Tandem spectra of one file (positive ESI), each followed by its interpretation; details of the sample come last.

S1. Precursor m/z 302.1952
{"ions": {"81.071": 12, "84.082": 14, "102.091": [100, "C5H12NO+"], "103.096": 3, "123.117": [43, "C9H15+"], "128.105": 8, "184.171": 3, "263.904": 6, "302.195": [23, "C15H28NO5+ precursor"]}}
ID: Best ion formula, uncertain: C15H28NO5+. A better scan would help confirm this. Confidence 0.83. Eluted at 42 s.

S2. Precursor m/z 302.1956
{"ions": {"81.072": 10, "84.082": 8, "95.087": 5, "101.024": 3, "102.091": [100, "C5H12NO+"], "123.117": [40, "C9H15+"], "124.119": 7, "128.107": [6, "C7H14NO+"], "263.903": 5, "302.195": [22, "C15H28NO5+ precursor"]}}
ID: Tentatively CC1(C)CC(OC(=O)CCC(=O)O)CC(C)(C)N1CCO (C15H27NO5, [M+H]+). Confidence 0.66. Eluted at 43 s.
Structure candidates for C15H27NO5 [M+H]+, most likely first: CC1(C)CC(OC(=O)CCC(=O)O)CC(C)(C)N1CCO 0.66; CC1(C)CC(O)CC(C)(C)N1CCOC(=O)CCC(=O)O 0.05; CCON1C(C)(C)CC(OC(=O)CCC(=O)O)CC1(C)C 0.04; CC(O)N1C(C)(C)CC(OC(=O)CCC(=O)O)CC1(C)C 0.03; something else 0.22

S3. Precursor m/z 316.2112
{"ions": {"81.070": [12, "C6H9+"], "102.092": [100, "C5H12NO+"], "103.095": 7, "115.039": [13, "C5H7O3+"], "116.105": 5, "123.117": [35, "C9H15+"], "128.106": [9, "C7H14NO+"], "149.058": 12, "316.212": [26, "C16H30NO5+ precursor"]}}
ID: Ion C16H30NO5+, likely [M+H]+ of C16H29NO5; structure open. Likely class: Fatty Acyls. Confidence 0.90. Eluted at 110 s.
Structure candidates for C16H29NO5 [M+H]+, most likely first: COC(=O)CCC(=O)OCCN1C(C)(C)CC(O)CC1(C)C 0.11; CC1(C)CC(OC(=O)CCCC(=O)O)CC(C)(C)N1CCO (in silico) 0.03; COC(=O)CCC(=O)OC1CC(C)(C)N(CCO)C(C)(C)C1 (in silico) 0.03; something else 0.83

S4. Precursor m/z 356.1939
{"ions": {"86.062": 2, "164.106": 4, "244.117": 4, "271.141": [42, "C14H20N2NaO2+ loss of C4H7NO"], "272.145": 5, "356.195": [100, "C18H27N3NaO3+ precursor"]}}
ID: Ion C18H27N3NaO3+, likely [M+Na]+ of C18H27N3O3; structure open. This ion alone may not settle the call. Confidence 0.85. Eluted at 179 s.

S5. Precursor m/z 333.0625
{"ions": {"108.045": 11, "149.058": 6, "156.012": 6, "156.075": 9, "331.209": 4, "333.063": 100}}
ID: Best ion formula, uncertain: C12H14N4NaO4S+. A better scan would help confirm this. Eluted at 230 s.

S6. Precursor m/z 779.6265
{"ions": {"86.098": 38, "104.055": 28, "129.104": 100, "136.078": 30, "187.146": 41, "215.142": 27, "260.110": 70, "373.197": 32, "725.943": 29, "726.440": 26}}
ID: Unknown. Eluted at 235 s.

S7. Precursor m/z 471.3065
{"ions": {"81.070": [5, "C6H9+"], "84.084": 4, "102.092": [100, "C5H12NO+"], "123.117": [35, "C9H15+"], "124.121": 4, "128.106": [13, "C7H14NO+"], "184.170": [8, "C11H22NO+"], "471.309": [46, "C24H43N2O7+ precursor"]}}
ID: Best ion formula, uncertain: C24H43N2O7+. Confidence 0.80. Eluted at 281 s.

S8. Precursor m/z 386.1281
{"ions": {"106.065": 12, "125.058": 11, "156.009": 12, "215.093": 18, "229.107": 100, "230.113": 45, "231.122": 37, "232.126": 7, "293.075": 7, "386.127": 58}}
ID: Ion C18H20N5O3S+, likely [M+H]+ of C18H19N5O3S; structure open. Eluted at 320 s.

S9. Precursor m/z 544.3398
{"ions": {"86.097": [7, "C5H12N+"], "104.107": [27, "C5H14NO+"], "124.999": [7, "C2H6O4P+"], "146.982": 3, "184.073": [100, "C5H15NO4P+"], "185.076": 7, "483.248": 12, "526.329": 4, "544.341": [22, "C28H51NO7P+ precursor"]}}
ID: Probably LPC 20:4, C28H50NO7P, as [M+H]+. Confidence 0.73. Eluted at 376 s.

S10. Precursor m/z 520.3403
{"ions": {"104.107": [23, "C5H14NO+"], "146.981": 98, "184.073": [100, "C5H15NO4P+"], "313.273": [87, "C19H37O3+"], "314.281": 7, "459.249": 75, "460.252": 14, "502.331": [10, "C26H49NO6P+ loss of H2O"], "518.317": 29, "520.338": [20, "C26H51NO7P+ precursor"]}}
ID: A weak lead: LPC 18:2, C26H50NO7P, [M+H]+. Confidence 0.53. Eluted at 378 s.

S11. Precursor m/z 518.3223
{"ions": {"86.097": [8, "C5H12N+"], "104.107": [10, "C5H14NO+"], "146.981": [100, "C2H5NaO4P+"], "164.992": [9, "C2H7NaO5P+"], "184.073": 35, "313.275": [86, "C19H37O3+"], "314.280": 19, "459.247": [59, "C21H41NaO7P+ loss of C3H9N"], "460.251": 26, "518.321": [27, "C24H50NNaO7P+ precursor"]}}
ID: A weak lead: LPC 16:0, C24H50NO7P, [M+Na]+. Confidence 0.70. Eluted at 379 s.

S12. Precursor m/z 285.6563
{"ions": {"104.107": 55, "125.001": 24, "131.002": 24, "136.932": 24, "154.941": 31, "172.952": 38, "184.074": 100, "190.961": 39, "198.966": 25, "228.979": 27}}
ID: Likely inorganic or metal-containing ion. A better scan would help confirm this. Confidence 0.63. Eluted at 385 s.

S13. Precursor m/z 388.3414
{"ions": {"88.076": [4, "C4H10NO+"], "114.091": [12, "C6H12NO+"], "132.101": [78, "C6H14NO2+"], "150.113": [9, "C6H16NO3+"], "283.262": [100, "C18H35O2+"], "284.265": 15, "388.341": [27, "C22H46NO4+ precursor"]}}
ID: [M+H]+ of C22H45NO4; probably 2-[bis(2-hydroxyethyl)amino]ethyl hexadecanoate, CCCCCCCCCCCCCCCC(=O)OCCN(CCO)CCO or a near isomer. Likely class: Fatty Acyls. Confidence 0.71. Eluted at 400 s.
Structure candidates for C22H45NO4 [M+H]+, most likely first: 2-[bis(2-hydroxyethyl)amino]ethyl hexadecanoate, CCCCCCCCCCCCCCCC(=O)OCCN(CCO)CCO 0.71; something else 0.29

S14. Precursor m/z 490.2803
{"ions": {"132.101": [21, "C6H14NO2+"], "283.261": 19, "284.268": 4, "370.329": 3, "410.323": [100, "C22H45NNaO4+ loss of SO3"], "411.327": 33, "412.333": 4}}
ID: Ion C22H45NNaO7S+, likely [M+Na]+ of C22H45NO7S; structure open. Confidence 0.83. Eluted at 414 s.
Structure candidates for C22H45NO7S [M+Na]+, most likely first: CCCCCCCCCCCCCCCC(=O)OCCN(CCO)CCOS(=O)(=O)O (in silico) 0.20; something else 0.80

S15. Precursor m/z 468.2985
{"ions": {"132.101": 100, "133.107": 7, "150.112": [60, "C6H16NO3+"], "212.058": [85, "C6H14NO5S+"], "213.059": 9, "230.068": [99, "C6H16NO6S+"], "231.068": [7, "C10H15O4S+"], "283.262": [62, "C18H35O2+"], "284.266": 9, "388.342": [11, "C22H46NO4+ loss of SO3"]}}
ID: Ion C22H46NO7S+, likely [M+H]+ of C22H45NO7S; structure open. Confidence 0.94. Eluted at 415 s.
Structure candidates for C22H45NO7S [M+H]+, most likely first: CCCCCCCCCCCCCCCC(=O)OCCN(CCO)CCOS(=O)(=O)O (in silico) 0.22; something else 0.78

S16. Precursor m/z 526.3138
{"ions": {"88.040": [6, "C3H6NO2+"], "98.985": [5, "H4O4P+"], "124.999": 4, "155.010": [10, "C3H8O5P+"], "173.021": [7, "C3H10O6P+"], "184.073": [100, "C5H15NO4P+"], "185.077": 6, "341.304": [64, "C21H41O3+"], "342.307": 15, "354.299": [8, "C21H40NO3+"]}}
ID: A weak lead: LPS 18:0, C24H48NO9P, [M+H]+. Confidence 0.58. Eluted at 418 s.

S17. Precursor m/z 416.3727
{"ions": {"155.012": 5, "297.279": [100, "C19H37O2+"], "298.279": 19, "299.279": 5, "416.374": [12, "C24H50NO4+ precursor"]}}
ID: Best ion formula, uncertain: C24H50NO4+. Confidence 0.75. Eluted at 422 s.
Structure candidates for C24H50NO4 [M]+, most likely first: CCCCCCCCCCCCCCCCC(=O)OCC[N+](C)(CCO)CCO (in silico) 0.11; something else 0.89

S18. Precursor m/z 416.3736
{"ions": {"283.262": [100, "C18H35O2+"], "284.266": 20, "297.277": 5, "416.374": [10, "C24H50NO4+ precursor"]}}
ID: Best ion formula, uncertain: C24H50NO4+. A better scan would help confirm this. Confidence 0.74. Eluted at 433 s.

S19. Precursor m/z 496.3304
{"ions": {"132.101": [61, "C6H14NO2+"], "150.113": [51, "C6H16NO3+"], "212.058": [79, "C6H14NO5S+"], "230.068": 100, "231.072": 8, "311.294": [54, "C20H39O2+"], "312.299": 13, "416.371": [13, "C24H50NO4+ loss of SO3"], "494.565": 9, "496.335": [9, "C24H50NO7S+ precursor"]}}
ID: Ion C24H50NO7S+, likely [M+H]+ of C24H49NO7S; structure open. Confidence 0.93. Eluted at 455 s.
Structure candidates for C24H49NO7S [M+H]+, most likely first: CCCCCCCCCCCCCCCCCC(=O)OCCN(CCO)CCOS(=O)(=O)O (in silico) 0.21; something else 0.79

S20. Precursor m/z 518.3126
{"ions": {"132.101": [20, "C6H14NO2+"], "311.294": [14, "C20H39O2+"], "317.205": 6, "398.367": 4, "438.306": 6, "438.354": [100, "C24H49NNaO4+ loss of SO3"], "439.359": 31, "440.364": 6, "515.254": 3}}
ID: Ion C24H49NNaO7S+, likely [M+Na]+ of C24H49NO7S; structure open. Confidence 0.89. Eluted at 455 s.
Structure candidates for C24H49NO7S [M+Na]+, most likely first: CCCCCCCCCCCCCCCCCC(=O)OCCN(CCO)CCOS(=O)(=O)O (in silico) 0.21; something else 0.79

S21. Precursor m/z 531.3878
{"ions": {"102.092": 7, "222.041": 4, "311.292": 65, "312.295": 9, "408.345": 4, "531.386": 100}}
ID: Best ion formula, uncertain: C27H56NaO8+. This ion alone may not settle the call. Eluted at 456 s.

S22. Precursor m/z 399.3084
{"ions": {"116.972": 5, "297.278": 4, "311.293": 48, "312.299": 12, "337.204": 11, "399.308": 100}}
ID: Tentative formulas, best first: C23H43O5+, score 0.08. Eluted at 457 s.

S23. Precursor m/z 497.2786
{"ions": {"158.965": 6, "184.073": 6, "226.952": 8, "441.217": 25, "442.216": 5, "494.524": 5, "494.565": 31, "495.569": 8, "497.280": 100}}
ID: Best ion formula, uncertain: C24H41N4O5S+. A better scan would help confirm this. Eluted at 470 s.

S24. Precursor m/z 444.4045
{"ions": {"311.294": [100, "C20H39O2+"], "312.299": 27, "313.296": 4, "325.309": [5, "C21H41O2+"], "444.404": [15, "C26H54NO4+ precursor"]}}
ID: Best ion formula, uncertain: C26H54NO4+. Confidence 0.68. Eluted at 471 s.
Structure candidates for C26H54NO4 [M]+, most likely first: CCCCCCCCCCCCCCCCCC(=O)OCC[N+](C)(C)CCOCCO (in silico) 0.11; something else 0.89

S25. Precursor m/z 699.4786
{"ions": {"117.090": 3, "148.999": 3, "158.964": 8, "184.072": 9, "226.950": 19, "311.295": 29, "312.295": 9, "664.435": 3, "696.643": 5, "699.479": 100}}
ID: Best ion formula, uncertain: C38H69NO8P+. The selected precursor is its M+1 isotope peak. Eluted at 536 s.

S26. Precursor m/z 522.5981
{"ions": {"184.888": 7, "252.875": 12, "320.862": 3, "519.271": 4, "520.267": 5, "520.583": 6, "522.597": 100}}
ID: Likely inorganic or metal-containing ion. Confidence 0.80. Eluted at 538 s.

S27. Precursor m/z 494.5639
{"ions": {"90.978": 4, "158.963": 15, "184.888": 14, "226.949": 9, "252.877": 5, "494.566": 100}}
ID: Likely inorganic or metal-containing ion. Confidence 0.80. Eluted at 540 s.

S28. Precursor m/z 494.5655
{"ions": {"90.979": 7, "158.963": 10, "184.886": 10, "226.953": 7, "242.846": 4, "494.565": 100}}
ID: Likely inorganic or metal-containing ion. Confidence 0.80. Eluted at 544 s.

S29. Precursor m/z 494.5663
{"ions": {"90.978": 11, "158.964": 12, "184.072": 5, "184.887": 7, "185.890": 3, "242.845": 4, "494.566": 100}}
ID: Likely inorganic or metal-containing ion. Confidence 0.80. Eluted at 546 s.

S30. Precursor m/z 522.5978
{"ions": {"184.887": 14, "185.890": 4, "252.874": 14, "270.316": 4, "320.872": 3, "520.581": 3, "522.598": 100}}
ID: The ion is C36H76N+. A better scan would help confirm this. Eluted at 556 s.

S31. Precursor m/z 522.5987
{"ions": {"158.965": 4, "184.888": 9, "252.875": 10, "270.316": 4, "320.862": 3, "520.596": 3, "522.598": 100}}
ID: Likely inorganic or metal-containing ion. Confidence 0.80. Eluted at 558 s.

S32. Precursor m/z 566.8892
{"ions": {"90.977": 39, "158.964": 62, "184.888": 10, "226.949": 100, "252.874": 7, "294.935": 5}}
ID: Likely inorganic or metal-containing ion. Confidence 0.80. Eluted at 562 s.

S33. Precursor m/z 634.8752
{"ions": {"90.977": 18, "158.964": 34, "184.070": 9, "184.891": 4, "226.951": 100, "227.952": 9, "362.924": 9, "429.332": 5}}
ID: Likely inorganic or metal-containing ion. Confidence 0.80. Eluted at 565 s.

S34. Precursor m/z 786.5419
{"ions": {"146.981": 14, "184.072": [100, "C5H15NO4P+"], "185.074": 6, "226.950": 9, "600.504": 5, "605.552": [6, "C39H73O4+"], "724.499": 8, "783.571": 8, "784.574": 5, "786.541": [42, "C46H77NO7P+ precursor"]}}
ID: Best ion formula, uncertain: C46H77NO7P+. This ion alone may not settle the call. Confidence 0.80. Eluted at 577 s.

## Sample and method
Source: Mus musculus
Mass spectrometer: impact
Preparation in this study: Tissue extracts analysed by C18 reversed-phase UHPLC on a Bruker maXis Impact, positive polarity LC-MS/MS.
Run details: treatment: GBS colonization; material: cervix; method: C18 RP-UHPLC positive maXis Impact
